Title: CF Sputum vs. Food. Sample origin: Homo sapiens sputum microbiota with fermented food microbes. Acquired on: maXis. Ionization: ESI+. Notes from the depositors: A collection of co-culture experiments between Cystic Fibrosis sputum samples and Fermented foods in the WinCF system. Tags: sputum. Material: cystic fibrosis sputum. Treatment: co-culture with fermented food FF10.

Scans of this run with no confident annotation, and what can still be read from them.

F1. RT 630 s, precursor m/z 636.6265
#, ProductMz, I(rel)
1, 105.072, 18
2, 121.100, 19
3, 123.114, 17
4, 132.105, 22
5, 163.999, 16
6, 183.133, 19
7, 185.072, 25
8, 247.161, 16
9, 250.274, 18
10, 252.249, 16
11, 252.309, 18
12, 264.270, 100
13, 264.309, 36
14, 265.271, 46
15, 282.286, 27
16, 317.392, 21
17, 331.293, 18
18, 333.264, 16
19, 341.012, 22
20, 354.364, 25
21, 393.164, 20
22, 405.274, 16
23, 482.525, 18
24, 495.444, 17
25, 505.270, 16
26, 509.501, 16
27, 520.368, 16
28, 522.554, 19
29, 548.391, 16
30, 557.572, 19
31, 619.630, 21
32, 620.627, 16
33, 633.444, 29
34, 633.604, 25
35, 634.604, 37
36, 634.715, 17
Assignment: Tentative composition C41H82NO3+. This scan alone may not settle the call. Some main peaks are unassigned, so the spectrum may be mixed.

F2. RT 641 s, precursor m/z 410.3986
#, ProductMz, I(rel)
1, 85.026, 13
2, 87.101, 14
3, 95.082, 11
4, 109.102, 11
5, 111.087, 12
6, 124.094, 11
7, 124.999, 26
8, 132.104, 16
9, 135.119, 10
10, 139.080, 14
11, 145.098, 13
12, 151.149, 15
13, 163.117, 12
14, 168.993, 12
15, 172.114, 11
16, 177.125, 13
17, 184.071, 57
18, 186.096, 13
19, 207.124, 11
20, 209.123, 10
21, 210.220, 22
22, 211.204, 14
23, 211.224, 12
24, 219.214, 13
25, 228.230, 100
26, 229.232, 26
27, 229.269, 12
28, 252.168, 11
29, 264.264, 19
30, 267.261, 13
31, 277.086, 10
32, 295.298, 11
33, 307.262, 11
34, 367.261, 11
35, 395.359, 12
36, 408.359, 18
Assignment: By mass alone: 151.149 C11H19+, 109.102 C8H13+.

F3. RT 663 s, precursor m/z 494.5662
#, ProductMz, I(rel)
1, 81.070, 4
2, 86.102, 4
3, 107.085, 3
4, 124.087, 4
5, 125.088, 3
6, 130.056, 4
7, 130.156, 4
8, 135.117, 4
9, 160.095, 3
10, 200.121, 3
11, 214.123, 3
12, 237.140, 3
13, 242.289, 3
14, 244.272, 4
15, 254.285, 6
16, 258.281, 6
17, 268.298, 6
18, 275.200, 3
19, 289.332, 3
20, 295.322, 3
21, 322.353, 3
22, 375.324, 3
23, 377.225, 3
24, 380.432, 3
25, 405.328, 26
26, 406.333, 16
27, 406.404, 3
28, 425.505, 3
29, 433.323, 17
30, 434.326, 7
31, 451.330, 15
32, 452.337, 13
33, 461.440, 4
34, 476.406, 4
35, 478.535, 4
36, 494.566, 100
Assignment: By mass alone: 135.117 C10H15+, 124.087 C6H10N3+, 81.070 C6H9+.

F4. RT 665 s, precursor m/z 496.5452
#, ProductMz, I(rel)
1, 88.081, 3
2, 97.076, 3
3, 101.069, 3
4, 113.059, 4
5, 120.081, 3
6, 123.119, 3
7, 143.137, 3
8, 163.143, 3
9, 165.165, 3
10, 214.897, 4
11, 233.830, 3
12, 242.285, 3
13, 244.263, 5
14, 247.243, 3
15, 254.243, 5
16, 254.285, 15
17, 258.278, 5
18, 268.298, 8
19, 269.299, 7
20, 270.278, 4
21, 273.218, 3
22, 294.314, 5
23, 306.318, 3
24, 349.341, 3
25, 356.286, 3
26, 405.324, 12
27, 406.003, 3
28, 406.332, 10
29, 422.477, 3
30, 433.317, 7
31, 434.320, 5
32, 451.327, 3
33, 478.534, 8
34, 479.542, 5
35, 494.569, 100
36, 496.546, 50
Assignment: Tentative composition C33H70NO+.

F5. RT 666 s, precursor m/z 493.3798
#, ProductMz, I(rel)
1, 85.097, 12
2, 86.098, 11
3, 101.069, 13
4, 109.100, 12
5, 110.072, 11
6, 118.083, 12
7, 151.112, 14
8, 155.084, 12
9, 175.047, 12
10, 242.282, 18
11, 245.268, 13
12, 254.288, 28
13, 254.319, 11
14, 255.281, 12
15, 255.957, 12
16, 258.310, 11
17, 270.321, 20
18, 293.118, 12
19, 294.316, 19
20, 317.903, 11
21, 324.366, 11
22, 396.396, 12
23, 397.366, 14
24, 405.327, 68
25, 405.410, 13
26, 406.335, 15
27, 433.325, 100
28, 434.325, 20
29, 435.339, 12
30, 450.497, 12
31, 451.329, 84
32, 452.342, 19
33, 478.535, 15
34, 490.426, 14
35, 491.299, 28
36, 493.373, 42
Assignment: By mass alone: 151.112 C10H15O+.

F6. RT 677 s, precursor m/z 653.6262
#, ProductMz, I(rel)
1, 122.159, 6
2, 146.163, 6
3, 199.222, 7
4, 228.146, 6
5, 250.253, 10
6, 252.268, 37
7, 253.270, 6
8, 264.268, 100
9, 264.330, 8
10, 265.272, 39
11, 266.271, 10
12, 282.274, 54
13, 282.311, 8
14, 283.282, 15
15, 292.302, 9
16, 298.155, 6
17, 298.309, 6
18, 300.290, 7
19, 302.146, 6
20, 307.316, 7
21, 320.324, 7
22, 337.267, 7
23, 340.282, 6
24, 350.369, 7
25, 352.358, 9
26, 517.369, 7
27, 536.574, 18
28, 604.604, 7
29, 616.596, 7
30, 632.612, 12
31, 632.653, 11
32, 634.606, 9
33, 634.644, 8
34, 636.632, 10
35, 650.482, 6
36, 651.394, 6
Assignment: Tentative composition C41H82NO4+. The selected precursor is its M+1 isotope peak.

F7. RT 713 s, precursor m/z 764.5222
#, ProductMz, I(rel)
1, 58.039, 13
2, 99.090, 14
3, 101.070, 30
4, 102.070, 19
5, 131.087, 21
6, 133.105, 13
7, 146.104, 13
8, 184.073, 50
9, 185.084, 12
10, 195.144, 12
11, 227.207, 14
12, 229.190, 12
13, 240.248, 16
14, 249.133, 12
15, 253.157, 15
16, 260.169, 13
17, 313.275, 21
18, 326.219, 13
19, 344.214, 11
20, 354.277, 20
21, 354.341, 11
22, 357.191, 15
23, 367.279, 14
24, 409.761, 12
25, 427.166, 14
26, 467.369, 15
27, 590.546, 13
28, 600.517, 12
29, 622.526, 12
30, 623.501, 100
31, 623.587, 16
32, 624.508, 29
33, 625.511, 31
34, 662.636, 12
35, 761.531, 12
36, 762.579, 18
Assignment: Composition C43H75NO8P+; not identified further.

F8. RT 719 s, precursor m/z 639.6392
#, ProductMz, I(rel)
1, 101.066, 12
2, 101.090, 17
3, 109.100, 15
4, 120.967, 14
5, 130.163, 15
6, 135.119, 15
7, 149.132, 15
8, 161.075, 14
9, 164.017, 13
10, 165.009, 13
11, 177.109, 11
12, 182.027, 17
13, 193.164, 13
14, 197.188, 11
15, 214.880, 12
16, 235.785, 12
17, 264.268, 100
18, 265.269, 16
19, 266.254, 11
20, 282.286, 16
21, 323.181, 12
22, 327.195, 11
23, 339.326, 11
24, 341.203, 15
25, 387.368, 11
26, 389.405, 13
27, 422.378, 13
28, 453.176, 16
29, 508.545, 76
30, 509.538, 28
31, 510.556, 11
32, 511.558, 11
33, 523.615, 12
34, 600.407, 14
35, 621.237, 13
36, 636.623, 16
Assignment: Likely the lipid Cer 40:1;O2 (C40H79NO3, [M+NH4]+). Some main peaks are unassigned, so the spectrum may be mixed.

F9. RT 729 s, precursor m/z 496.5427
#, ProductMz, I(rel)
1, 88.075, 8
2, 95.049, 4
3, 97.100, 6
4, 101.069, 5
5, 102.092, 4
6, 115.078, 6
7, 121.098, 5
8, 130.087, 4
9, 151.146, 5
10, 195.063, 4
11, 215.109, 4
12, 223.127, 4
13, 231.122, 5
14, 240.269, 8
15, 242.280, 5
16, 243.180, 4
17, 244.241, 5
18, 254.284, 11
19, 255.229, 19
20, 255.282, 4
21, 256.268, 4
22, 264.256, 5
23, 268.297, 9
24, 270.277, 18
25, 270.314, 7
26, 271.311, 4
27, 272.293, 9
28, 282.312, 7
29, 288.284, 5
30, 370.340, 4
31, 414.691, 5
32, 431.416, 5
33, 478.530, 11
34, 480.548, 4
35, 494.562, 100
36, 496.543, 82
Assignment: By mass alone: 121.098 C4H13N2O2+, 88.075 C4H10NO+.

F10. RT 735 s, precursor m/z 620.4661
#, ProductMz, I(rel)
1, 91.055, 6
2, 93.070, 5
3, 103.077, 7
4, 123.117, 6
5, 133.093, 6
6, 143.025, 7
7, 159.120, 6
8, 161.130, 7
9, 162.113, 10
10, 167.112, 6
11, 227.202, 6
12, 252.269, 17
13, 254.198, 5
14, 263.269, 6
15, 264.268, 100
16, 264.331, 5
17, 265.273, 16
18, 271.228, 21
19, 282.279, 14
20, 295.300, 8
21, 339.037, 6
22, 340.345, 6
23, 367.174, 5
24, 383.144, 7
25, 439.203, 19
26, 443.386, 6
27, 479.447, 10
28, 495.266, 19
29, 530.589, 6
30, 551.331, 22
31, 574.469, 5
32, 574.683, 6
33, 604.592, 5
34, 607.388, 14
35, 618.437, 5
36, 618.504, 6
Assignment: Tentative composition C33H67NO7P+.
Assigned peaks: 93.070 C7H9+; 123.117 C9H15+; 162.113 C7H16NO3+; 252.269 C17H34N+; 264.268 C18H34N+; 271.228 C16H31O3+; 282.279 C18H36NO+; 295.300 C20H39O+; 479.447 C31H59O3+

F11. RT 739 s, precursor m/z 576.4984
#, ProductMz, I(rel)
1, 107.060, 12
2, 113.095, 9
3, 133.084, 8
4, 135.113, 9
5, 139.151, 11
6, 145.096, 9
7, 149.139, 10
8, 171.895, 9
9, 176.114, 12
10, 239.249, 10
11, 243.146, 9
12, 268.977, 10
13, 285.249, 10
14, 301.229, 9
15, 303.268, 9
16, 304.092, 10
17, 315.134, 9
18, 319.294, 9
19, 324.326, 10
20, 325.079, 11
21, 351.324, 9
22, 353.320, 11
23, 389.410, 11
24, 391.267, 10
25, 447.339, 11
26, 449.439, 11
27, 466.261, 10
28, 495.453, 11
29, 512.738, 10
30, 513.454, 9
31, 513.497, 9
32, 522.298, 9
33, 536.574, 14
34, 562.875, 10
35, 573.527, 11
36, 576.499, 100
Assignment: Tentative composition C34H67NNaO4+. This ion alone may not settle the call.

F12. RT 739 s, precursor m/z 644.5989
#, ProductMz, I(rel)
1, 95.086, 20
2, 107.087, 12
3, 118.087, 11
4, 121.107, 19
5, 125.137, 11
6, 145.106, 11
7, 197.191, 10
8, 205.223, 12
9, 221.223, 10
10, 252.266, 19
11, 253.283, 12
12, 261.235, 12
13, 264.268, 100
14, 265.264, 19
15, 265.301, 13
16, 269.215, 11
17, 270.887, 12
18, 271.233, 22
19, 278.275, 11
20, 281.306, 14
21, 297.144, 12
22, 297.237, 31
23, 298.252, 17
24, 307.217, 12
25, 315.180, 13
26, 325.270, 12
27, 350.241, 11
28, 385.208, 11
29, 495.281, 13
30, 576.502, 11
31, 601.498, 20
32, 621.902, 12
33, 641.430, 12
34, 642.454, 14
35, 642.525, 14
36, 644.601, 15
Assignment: Tentative composition C42H78NO3+. Some main peaks are unassigned, so the spectrum may be mixed.

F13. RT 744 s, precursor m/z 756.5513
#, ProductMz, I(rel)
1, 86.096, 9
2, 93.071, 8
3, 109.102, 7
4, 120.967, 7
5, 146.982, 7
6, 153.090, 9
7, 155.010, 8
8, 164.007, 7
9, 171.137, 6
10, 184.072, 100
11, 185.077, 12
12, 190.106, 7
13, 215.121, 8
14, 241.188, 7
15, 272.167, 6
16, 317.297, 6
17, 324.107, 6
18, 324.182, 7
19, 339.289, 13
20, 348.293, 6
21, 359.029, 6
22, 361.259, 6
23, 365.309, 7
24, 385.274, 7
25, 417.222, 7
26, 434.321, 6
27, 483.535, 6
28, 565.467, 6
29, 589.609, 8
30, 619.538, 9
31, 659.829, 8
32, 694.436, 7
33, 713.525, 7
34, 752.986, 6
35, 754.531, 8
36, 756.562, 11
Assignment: Tentative composition C42H79NO8P+.
Assigned peaks: 86.096 C5H12N+; 109.102 C8H13+; 153.090 C9H13O2+; 155.010 C3H8O5P+; 324.182 C17H26NO5+; 339.289 C21H39O3+; 385.274 C25H37O3+; 756.562 C42H79NO8P+ (precursor)

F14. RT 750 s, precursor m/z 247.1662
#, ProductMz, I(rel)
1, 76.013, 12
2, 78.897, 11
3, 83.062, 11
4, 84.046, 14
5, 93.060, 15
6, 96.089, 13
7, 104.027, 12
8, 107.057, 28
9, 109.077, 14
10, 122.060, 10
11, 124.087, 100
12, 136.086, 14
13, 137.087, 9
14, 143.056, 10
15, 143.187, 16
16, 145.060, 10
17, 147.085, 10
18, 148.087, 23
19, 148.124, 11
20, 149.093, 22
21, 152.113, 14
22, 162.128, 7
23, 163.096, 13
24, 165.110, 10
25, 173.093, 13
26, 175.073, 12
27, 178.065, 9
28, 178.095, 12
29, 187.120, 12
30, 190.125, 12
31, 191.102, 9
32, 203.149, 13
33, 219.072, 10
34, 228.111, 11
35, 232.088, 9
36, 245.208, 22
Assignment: Tentative composition C12H19N6+. This spectrum alone may not be enough to confirm it. Some main peaks are unassigned, so the spectrum may be mixed.

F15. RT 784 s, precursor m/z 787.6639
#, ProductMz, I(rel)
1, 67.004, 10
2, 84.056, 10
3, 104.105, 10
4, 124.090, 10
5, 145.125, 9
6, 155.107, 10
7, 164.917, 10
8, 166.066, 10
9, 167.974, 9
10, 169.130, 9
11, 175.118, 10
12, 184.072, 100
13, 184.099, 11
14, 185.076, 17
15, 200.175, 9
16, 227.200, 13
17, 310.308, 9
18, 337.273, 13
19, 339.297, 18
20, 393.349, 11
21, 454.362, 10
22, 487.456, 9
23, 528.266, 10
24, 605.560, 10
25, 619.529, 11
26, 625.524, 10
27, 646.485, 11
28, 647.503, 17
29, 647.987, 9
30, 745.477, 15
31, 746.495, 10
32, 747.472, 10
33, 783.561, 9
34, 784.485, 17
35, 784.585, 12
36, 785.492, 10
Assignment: By mass alone: 155.107 C9H15O2+, 84.056 C3H6N3+.

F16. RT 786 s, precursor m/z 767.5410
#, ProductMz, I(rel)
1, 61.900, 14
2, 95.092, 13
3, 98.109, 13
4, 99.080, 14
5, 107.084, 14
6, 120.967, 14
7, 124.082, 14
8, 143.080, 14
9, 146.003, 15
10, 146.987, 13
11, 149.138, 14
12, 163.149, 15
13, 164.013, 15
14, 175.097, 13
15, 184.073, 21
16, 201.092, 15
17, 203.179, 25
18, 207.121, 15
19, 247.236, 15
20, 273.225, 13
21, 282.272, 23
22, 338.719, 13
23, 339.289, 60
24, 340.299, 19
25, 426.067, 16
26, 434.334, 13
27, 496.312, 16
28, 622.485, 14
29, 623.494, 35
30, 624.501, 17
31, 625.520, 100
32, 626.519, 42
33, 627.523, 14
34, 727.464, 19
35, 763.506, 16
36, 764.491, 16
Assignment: Tentative composition C43H77NO8P+. The selected precursor is its M+1 isotope peak.

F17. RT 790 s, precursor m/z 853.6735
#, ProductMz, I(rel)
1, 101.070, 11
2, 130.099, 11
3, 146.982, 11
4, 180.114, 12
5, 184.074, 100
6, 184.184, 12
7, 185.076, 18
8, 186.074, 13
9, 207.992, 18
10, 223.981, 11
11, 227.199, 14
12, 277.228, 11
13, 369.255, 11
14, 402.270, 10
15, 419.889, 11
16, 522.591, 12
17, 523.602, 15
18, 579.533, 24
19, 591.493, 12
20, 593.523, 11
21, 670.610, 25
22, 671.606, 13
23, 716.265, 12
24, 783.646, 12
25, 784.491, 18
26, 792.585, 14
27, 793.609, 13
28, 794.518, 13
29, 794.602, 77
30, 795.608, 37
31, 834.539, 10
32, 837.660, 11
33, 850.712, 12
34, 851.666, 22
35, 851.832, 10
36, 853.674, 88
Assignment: Mass differences fit C3H9N to 794.602.
